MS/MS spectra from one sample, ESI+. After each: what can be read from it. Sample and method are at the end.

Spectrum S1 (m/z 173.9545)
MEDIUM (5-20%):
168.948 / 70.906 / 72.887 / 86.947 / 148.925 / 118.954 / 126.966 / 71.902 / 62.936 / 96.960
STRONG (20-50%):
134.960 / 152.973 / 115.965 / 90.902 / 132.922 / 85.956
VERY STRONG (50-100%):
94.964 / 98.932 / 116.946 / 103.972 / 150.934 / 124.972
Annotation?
Likely inorganic or metal-containing ion. Confidence 0.80. Eluted at 3 s.

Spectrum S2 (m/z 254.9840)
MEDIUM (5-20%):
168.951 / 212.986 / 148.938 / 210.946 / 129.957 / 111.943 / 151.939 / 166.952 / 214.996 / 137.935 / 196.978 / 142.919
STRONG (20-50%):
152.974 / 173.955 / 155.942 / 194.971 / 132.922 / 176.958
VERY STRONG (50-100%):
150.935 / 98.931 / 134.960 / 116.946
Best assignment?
Likely inorganic or metal-containing ion. Confidence 0.80. Eluted at 4 s.

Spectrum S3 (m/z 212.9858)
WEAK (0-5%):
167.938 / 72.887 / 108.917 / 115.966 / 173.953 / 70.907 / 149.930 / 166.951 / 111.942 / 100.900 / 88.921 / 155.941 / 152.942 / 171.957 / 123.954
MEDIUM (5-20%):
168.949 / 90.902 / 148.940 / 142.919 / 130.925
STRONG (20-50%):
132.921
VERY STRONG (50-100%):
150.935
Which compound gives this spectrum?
Likely inorganic or metal-containing ion. Confidence 0.80. Eluted at 10 s.

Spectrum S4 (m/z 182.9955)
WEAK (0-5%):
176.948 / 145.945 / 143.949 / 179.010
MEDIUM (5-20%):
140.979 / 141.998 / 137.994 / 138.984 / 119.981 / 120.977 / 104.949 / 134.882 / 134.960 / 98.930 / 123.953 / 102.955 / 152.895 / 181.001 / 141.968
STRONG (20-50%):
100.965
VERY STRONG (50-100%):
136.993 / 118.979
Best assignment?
Likely inorganic or metal-containing ion. Confidence 0.80. Eluted at 13 s.

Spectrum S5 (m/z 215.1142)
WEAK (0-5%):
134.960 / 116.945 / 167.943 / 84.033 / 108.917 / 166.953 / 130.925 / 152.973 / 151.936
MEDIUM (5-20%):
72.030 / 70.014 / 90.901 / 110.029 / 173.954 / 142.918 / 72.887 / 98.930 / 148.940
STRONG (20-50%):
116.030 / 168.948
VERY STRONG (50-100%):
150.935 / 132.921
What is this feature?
Likely inorganic or metal-containing ion. Confidence 0.80. Eluted at 50 s.

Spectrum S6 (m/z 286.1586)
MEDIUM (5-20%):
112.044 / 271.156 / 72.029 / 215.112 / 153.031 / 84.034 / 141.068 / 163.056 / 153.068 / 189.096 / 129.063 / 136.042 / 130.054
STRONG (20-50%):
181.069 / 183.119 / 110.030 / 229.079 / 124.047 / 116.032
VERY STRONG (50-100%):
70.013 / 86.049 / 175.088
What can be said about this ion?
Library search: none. No confident formula. Eluted at 56 s.

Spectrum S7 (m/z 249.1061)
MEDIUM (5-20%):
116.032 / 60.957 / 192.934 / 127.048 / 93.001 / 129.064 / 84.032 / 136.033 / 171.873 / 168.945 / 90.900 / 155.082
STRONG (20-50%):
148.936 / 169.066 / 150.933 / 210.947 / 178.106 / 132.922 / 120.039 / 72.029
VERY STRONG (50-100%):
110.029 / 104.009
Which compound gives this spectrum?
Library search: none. No confident formula. Eluted at 59 s.

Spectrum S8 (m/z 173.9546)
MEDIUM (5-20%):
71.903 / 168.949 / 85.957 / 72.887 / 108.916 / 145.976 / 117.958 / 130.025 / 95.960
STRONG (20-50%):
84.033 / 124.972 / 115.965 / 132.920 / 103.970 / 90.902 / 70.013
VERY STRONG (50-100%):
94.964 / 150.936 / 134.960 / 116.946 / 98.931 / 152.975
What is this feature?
Likely inorganic or metal-containing ion. Confidence 0.80. Eluted at 60 s.

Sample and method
Instrument: impact HD
Extract: methanol
Run type: medium control
Medium: DSMZ medium 830
Setting: growth temperature 28 C
Data set: Untargeted LC-MS/MS bacterial exometabolome
Keywords: Natural products
